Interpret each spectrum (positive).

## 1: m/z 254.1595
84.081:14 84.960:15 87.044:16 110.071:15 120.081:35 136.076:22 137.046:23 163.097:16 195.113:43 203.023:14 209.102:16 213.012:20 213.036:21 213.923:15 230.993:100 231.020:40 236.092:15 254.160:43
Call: Tentative composition C11H20N5O2+. A better scan would help confirm this. RT 0.4 min.

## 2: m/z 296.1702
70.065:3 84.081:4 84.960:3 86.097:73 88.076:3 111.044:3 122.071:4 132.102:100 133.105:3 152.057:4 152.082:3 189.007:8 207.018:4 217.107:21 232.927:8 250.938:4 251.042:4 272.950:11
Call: Tentative composition C12H26NO7+. Another ion of the same compound would help confirm this. Confidence 0.78. RT 0.4 min.
Peak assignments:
  84.081 C5H10N+
  86.097 C5H12N+
  132.102 C6H14NO2+
  217.107 C10H17O5+

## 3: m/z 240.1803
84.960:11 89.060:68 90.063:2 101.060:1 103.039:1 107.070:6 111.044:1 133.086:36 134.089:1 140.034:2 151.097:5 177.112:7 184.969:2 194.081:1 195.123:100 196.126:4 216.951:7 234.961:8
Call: Likely 3,6,9,12-Tetraoxatetradecan-1-ol, CCOCCOCCOCCOCCO (C10H22O5, [M+NH4]+). Likely class: Organooxygen compounds. Confidence 0.72. RT 0.4 min.
Candidates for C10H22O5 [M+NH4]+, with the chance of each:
  3,6,9,12-Tetraoxatetradecan-1-ol, CCOCCOCCOCCOCCO (72%)
  none of these (28%)
Peak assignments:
  89.060 C4H9O2+
  107.070 C4H11O3+ from *OCCOCCO
  151.097 C6H15O4+ from *OCCOCCOCCO
  177.112 C8H17O4+
  195.123 C8H19O5+

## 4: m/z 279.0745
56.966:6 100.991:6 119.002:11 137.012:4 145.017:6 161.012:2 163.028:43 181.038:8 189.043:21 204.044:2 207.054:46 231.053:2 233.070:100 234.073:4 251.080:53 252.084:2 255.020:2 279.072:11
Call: Likely metal adduct ion. Confidence 0.60. RT 0.4 min.

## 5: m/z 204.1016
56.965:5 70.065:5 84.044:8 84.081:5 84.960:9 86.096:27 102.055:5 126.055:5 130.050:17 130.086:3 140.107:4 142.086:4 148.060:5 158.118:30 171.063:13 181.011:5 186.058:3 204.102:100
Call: Tentative composition C12H14NO2+. RT 0.4 min.

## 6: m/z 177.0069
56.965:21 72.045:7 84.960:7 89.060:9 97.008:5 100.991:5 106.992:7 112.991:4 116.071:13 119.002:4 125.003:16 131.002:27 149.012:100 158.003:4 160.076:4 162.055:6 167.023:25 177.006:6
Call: Reads as calcium adduct ion (CaC4H9O5+). Confidence 0.83. RT 0.4 min.

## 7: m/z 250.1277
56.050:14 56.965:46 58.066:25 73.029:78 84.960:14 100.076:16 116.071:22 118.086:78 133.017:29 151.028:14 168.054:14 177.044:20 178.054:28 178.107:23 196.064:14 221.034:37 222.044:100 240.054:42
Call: Tentative composition C10H20NO6+. A better scan would help confirm this. RT 0.5 min.

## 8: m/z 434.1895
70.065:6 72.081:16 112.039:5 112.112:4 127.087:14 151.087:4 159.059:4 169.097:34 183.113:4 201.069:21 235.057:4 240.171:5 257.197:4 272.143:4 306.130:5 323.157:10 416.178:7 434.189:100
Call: Likely formula C17H31N5O4S2 ([M+H]+, ion C17H32N5O4S2+). Likely class: Carboxylic acids and derivatives. Confidence 0.87. RT 0.5 min.
Peak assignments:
  70.065 C4H8N+
  72.081 C4H10N+
  112.039 C5H6NO2+
  112.112 C7H14N+
  127.087 C6H11N2O+
  151.087 C8H11N2O+
  159.059 C6H11N2OS+
  169.097 C8H13N2O2+
  183.113 C9H15N2O2+
  240.171 C12H22N3O2+
  257.197 C12H25N4O2+
  272.143 C12H22N3O2S+
  306.130 C12H24N3O2S2+
  323.157 C12H27N4O2S2+
  416.178 C17H30N5O3S2+
  434.189 precursor

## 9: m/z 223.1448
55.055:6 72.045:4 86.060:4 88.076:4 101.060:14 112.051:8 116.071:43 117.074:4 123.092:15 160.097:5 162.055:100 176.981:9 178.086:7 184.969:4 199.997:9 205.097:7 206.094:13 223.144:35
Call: The ion is C12H19N2O2+. A better scan would help confirm this. Some main peaks are unassigned, so the spectrum may be mixed. RT 0.5 min.

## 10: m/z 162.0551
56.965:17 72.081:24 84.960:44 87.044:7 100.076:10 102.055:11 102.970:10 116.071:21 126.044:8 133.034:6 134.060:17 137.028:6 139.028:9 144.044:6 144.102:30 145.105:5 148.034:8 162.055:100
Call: Likely formula C9H7NO2 ([M+H]+, ion C9H8NO2+). Some main peaks are unassigned, so the spectrum may be mixed. RT 0.5 min.

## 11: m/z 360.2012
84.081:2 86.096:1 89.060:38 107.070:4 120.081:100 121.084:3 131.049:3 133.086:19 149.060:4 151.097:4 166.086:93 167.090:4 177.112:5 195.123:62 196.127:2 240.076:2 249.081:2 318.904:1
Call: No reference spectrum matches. Candidate ion formulas, none certain: C17H30NO7+, score 0.62. Assuming C17H30NO7+: fragment formulas: 195.123 C8H19O5+, 177.112 C8H17O4+, 166.086 C9H12NO2+, 89.060 C4H9O2+. RT 0.5 min.

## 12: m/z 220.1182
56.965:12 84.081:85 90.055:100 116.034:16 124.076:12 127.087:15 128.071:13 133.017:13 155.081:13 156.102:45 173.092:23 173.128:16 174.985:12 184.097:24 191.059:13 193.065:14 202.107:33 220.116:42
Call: Likely pantothenic acid, CC(C)(CO)C(O)C(=O)NCCC(=O)O or a close isomer (C9H17NO5, [M+H]+). Confidence 0.77. RT 0.5 min.
Candidates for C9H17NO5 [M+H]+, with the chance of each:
  pantothenic acid, CC(C)(CO)C(O)C(=O)NCCC(=O)O (48%)
  3-[(2,4-dihydroxy-4-methylpentanoyl)amino]propanoic acid, CC(C)(O)CC(O)C(=O)NCCC(=O)O (4%)
  none of these (48%)
Peak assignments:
  84.081 C5H10N+
  90.055 C3H8NO2+
  116.034 C4H6NO3+
  124.076 C7H10NO+
  128.071 C6H10NO2+
  156.102 C8H14NO2+
  184.097 C9H14NO3+
  202.107 C9H16NO4+
  220.116 precursor

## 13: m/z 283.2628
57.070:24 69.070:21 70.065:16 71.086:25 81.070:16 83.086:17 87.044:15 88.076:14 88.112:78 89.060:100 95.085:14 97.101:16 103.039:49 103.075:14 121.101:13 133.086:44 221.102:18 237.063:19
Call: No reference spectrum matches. Formula: undetermined. By mass alone: 97.101 C7H13+, 95.085 C7H11+, 89.060 C4H9O2+, 87.044 C4H7O2+, 83.086 C6H11+, 81.070 C6H9+, 71.086 C5H11+, 70.065 C4H8N+, 69.070 C5H9+, 57.070 C4H9+. RT 0.5 min.

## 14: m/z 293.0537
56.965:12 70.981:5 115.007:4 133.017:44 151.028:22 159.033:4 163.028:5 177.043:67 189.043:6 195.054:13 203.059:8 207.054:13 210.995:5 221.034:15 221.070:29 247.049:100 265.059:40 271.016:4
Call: Reads as calcium adduct ion (CaC9H17O8+). Confidence 0.74. RT 0.5 min.

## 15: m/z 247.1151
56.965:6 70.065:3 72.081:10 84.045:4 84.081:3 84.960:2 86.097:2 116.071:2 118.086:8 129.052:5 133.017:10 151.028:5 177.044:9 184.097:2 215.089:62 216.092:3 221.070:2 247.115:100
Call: Tentative composition C9H20NaO6+. Confidence 0.62. RT 0.5 min.
Peak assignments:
  129.052 C4H10NaO3+
  215.089 C8H16NaO5+
  247.115 precursor

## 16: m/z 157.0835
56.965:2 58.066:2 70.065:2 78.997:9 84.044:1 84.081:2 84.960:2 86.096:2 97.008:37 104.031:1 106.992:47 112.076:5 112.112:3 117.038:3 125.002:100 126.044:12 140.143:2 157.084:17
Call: Tentative composition C6H14NaO3+. A better scan would help confirm this. Some main peaks are unassigned, so the spectrum may be mixed. RT 0.5 min.

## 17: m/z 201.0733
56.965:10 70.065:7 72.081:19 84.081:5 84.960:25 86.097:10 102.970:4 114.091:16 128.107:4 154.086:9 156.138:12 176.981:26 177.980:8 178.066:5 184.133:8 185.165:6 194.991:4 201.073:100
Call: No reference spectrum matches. Formula: undetermined. By mass alone: 70.065 C4H8N+. RT 0.5 min.

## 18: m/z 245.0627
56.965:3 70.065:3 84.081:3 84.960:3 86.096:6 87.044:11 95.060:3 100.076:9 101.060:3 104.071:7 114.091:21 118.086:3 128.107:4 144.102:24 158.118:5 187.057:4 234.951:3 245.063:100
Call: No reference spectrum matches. Formula: undetermined. By mass alone: 95.060 C5H7N2+, 87.044 C4H7O2+. RT 0.6 min.

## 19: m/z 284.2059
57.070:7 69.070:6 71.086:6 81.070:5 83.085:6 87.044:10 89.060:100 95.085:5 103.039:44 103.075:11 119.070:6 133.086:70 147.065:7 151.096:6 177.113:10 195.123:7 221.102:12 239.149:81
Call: Likely formula C12H26O6 ([M+NH4]+, ion C12H30NO6+). Confidence 0.74. RT 0.6 min.
Peak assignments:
  57.070 C4H9+
  69.070 C5H9+
  71.086 C5H11+
  81.070 C6H9+
  83.085 C6H11+
  87.044 C4H7O2+
  89.060 C4H9O2+
  95.085 C7H11+
  103.039 C4H7O3+
  103.075 C5H11O2+
  119.070 C5H11O3+
  147.065 C6H11O4+
  151.096 C6H15O4+
  195.123 C8H19O5+
  239.149 C10H23O6+

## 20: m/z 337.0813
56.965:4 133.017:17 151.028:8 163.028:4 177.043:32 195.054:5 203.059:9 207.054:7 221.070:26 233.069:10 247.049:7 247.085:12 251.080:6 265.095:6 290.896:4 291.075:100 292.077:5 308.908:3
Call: Likely metal adduct ion. Confidence 0.57. RT 0.6 min.

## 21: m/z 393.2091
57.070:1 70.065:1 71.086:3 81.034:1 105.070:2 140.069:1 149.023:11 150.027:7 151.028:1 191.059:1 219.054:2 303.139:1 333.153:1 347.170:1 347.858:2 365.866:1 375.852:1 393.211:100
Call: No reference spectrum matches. Formula: undetermined. By mass alone: 105.070 C8H9+, 81.034 C5H5O+, 71.086 C5H11+, 70.065 C4H8N+, 57.070 C4H9+. RT 0.6 min.

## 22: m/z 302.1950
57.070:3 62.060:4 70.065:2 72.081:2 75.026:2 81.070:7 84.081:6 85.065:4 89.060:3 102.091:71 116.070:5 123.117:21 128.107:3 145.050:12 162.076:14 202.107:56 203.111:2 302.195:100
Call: Tentatively CC1(C)CC(OC(=O)CCC(=O)O)CC(C)(C)N1CCO or a related isomer (C15H27NO5, [M+H]+). Confidence 0.50. RT 0.6 min.
Candidates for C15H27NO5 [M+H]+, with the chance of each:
  CC1(C)CC(O)CC(C)(C)N1CCOC(=O)CCC(=O)O (30%)
  CC1(C)CC(OC(=O)CCC(=O)O)CC(C)(C)N1CCO (30%)
  none of these (40%)
Peak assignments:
  57.070 C4H9+
  62.060 C2H8NO+
  81.070 C6H9+
  84.081 C5H10N+
  85.065 C5H9O+
  102.091 C5H12NO+
  116.070 C5H10NO2+
  123.117 C9H15+
  128.107 C7H14NO+
  145.050 C6H9O4+
  162.076 C6H12NO4+
  202.107 C9H16NO4+
  302.195 precursor

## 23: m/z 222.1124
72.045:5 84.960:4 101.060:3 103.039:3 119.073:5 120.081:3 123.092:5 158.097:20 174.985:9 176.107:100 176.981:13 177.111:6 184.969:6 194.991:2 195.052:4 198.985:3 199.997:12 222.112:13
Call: Likely formula C12H15NO3 ([M+H]+, ion C12H16NO3+). A better scan would help confirm this. Confidence 0.78. RT 0.6 min.
Peak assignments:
  158.097 C11H12N+
  176.107 C11H14NO+
  222.112 precursor

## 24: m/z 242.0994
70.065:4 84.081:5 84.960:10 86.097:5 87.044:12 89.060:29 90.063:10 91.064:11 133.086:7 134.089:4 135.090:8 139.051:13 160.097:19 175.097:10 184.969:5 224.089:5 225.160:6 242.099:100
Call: Likely formula C9H17NO5 ([M+Na]+, ion C9H17NNaO5+). A better scan would help confirm this. Confidence 0.93. RT 0.6 min.
Candidates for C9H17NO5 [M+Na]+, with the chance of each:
  pantothenic acid, CC(C)(CO)C(O)C(=O)NCCC(=O)O (25%)
  none of these (75%)
Peak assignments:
  70.065 C4H8N+
  84.081 C5H10N+
  86.097 C5H12N+
  87.044 C4H7O2+
  89.060 C4H9O2+
  160.097 C7H14NO3+
  175.097 C8H15O4+
  224.089 C9H15NNaO4+
  242.099 precursor

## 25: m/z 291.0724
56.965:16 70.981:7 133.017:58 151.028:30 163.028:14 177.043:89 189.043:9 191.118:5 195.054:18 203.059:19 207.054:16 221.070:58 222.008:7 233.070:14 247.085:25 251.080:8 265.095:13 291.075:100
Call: Reads as calcium adduct ion (CaC8H20O7Na+). Confidence 0.58. RT 0.6 min.

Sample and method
Source: Homo sapiens
MS platform: Q Exactive
Study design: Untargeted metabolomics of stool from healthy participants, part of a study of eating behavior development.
Clinical group: healthy
Method: C18 RP-UHPLC, Q Exactive, positive mode
Extract: ethanol-water (9:1)
Material: stool
Data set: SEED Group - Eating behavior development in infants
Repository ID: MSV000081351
